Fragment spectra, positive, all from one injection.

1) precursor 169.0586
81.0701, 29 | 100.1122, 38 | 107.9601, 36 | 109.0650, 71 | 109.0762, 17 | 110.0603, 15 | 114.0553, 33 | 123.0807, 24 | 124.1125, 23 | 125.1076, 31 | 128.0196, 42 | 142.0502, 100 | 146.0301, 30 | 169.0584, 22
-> Best ion formula, uncertain: C5H10N2NaO3+. This scan alone may not settle the call. Some main peaks are unassigned, so the spectrum may be mixed. Observed at 59 s.

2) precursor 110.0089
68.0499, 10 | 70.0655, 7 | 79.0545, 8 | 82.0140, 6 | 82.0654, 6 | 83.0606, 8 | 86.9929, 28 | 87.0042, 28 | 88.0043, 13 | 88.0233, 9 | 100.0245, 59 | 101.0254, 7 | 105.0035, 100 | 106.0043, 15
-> Reads as magnesium adduct ion (MgC3H4NO2+). Observed at 61 s.

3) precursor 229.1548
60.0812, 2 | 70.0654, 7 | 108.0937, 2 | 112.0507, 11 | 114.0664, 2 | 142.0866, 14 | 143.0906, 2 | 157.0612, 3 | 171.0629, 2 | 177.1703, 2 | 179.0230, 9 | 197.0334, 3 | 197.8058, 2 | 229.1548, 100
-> Best ion formula, uncertain: C11H21N2O3+. Observed at 63 s.

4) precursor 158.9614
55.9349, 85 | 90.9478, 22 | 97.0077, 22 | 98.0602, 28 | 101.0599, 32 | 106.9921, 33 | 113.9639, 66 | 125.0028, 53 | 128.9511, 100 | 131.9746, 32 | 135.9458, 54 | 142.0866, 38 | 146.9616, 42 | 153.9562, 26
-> Likely inorganic or metal-containing ion. Observed at 63 s.

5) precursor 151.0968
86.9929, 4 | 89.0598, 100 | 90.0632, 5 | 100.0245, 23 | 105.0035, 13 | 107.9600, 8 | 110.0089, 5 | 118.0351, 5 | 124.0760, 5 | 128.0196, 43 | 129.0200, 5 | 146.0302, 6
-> [M+H]+ of C6H14O4, probably Triethylene glycol, OCCOCCOCCO. Class: Organooxygen compounds. Observed at 64 s.
Annotated peaks: 89.0598 = C4H9O2+ (C2H6O2 lost)
Possible structures for C6H14O4 [M+H]+ (probability): Triethylene glycol, OCCOCCOCCO (79%); other (21%)

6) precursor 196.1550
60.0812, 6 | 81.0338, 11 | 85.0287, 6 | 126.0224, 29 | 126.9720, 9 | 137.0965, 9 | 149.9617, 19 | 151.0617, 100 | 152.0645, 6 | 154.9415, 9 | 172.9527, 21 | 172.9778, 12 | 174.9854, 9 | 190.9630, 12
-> Low-mass fragments fit 60.0812 C3H10N+. Observed at 65 s.

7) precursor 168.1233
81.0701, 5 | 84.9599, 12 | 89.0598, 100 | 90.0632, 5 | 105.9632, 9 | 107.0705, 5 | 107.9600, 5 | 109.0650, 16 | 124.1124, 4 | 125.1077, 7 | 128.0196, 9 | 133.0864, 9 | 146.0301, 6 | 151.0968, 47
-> [M+NH4]+ of C6H14O4, probably Triethylene glycol, OCCOCCOCCO. Class: Organooxygen compounds. Observed at 65 s.
Annotated peaks: 89.0598 = C4H9O2+ (C2H9NO2 lost); 107.0705 = C4H11O3+ (C2H7NO lost); 133.0864 = C6H13O3+ (H2O + NH3 lost); 151.0968 = C6H15O4+ (NH3 lost)
Possible structures for C6H14O4 [M+NH4]+ (probability): Triethylene glycol, OCCOCCOCCO (80%); other (20%)

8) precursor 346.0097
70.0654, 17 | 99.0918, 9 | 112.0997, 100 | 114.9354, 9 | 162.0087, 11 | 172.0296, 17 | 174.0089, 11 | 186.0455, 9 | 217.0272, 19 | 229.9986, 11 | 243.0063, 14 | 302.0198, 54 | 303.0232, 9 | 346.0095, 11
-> Neutral losses: CO2 to 302.0198. Low-mass fragments fit 99.0918 C5H11N2+, 70.0654 C4H8N+. Often a marker: 70.0654 (proline immonium); isomers are possible. Observed at 66 s.

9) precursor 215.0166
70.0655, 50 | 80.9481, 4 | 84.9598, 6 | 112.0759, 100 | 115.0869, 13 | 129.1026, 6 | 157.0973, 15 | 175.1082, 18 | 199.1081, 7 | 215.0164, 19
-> No confident match or formula. Observed at 66 s.

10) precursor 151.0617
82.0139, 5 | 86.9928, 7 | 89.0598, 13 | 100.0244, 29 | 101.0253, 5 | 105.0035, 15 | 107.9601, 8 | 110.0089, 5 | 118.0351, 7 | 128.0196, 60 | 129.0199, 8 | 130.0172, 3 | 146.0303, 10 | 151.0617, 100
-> Best ion formula, uncertain: C6H7N4O+. This spectrum alone may not be enough to confirm it. Some main peaks are unassigned, so the spectrum may be mixed. Observed at 66 s.

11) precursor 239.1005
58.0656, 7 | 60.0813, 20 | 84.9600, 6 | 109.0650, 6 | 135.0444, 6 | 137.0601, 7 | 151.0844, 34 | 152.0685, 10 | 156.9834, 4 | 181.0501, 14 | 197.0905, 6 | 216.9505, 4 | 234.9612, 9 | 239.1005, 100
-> [M+Na]+ of C9H16N2O4; best candidate, uncertain: 2,5-Bis(acetylamino)pentanoic acid, CC(=O)NCCCC(NC(C)=O)C(=O)O. Class: Carboxylic acids and derivatives. Observed at 66 s.
Annotated peaks: 58.0656 = C3H8N+; 60.0813 = C3H10N+; 109.0650 = C7H9O+; 135.0444 = C8H7O2+; 137.0601 = C8H9O2+; 151.0844 = C6H12N2NaO+ (C3H4O3 lost); 152.0685 = C6H11NNaO2+ (C3H5NO2 lost); 197.0905 = C7H14N2NaO3+ (C2H2O lost); 239.1005 = precursor
Possible structures for C9H16N2O4 [M+Na]+ (probability): 2,5-Bis(acetylamino)pentanoic acid, CC(=O)NCCCC(NC(C)=O)C(=O)O (52%); other (48%)

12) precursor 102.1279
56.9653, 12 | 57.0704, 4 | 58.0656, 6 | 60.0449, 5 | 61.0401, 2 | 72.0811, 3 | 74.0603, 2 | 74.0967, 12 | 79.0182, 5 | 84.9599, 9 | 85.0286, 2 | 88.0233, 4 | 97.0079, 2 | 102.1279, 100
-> C6H16N+; most likely C6H15N as [M+H]+. No structure assigned. Observed at 67 s.

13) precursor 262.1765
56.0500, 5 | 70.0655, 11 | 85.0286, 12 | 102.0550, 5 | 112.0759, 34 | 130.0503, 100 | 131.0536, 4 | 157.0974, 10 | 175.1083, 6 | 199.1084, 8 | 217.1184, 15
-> Best ion formula, uncertain: C11H24N3O4+. Another ion of the same compound would help confirm this. Observed at 68 s.
Annotated peaks: 56.0500 = C3H6N+; 70.0655 = C4H8N+; 85.0286 = C4H5O2+; 102.0550 = C4H8NO2+; 112.0759 = C6H10NO+; 130.0503 = C5H8NO3+; 157.0974 = C7H13N2O2+; 175.1083 = C7H15N2O3+ (C4H9NO lost); 199.1084 = C9H15N2O3+ (C2H9NO lost); 217.1184 = C9H17N2O4+ (C2H7N lost)

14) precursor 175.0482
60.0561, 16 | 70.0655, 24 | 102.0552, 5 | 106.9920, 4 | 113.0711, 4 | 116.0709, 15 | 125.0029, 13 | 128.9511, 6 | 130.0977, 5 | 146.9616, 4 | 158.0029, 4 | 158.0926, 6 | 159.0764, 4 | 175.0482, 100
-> Ion formula C7H8N2NaO2+; adduct and structure open. Another ion of the same compound would help confirm this. Observed at 68 s.

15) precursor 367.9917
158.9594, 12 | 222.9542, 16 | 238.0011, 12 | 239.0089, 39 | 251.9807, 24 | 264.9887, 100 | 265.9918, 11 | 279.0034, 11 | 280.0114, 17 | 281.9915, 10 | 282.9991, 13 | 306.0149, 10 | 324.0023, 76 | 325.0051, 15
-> Likely metal adduct ion. Observed at 70 s.

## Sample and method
Source: Rattus norvegicus
Acquired on: Q Exactive
Sex: male
Project: Nicotine Feeding Response Metabolomics
